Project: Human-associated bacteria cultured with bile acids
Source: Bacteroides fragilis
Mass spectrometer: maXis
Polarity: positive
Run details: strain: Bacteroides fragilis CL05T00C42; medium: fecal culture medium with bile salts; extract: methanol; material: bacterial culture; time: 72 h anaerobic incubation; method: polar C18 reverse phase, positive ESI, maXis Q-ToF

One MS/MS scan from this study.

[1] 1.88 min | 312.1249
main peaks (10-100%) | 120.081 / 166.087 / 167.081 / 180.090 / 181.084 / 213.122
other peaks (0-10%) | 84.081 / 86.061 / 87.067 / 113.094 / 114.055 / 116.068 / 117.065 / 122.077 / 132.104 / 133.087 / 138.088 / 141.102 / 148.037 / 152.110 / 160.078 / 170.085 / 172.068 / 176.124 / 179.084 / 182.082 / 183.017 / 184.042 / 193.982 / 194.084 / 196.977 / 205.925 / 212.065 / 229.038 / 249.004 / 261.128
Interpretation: By mass alone: 133.087 C6H13O3+, 132.104 C6H14NO2+, 120.081 C8H10N+, 114.055 C5H8NO2+, 86.061 C4H8NO+.
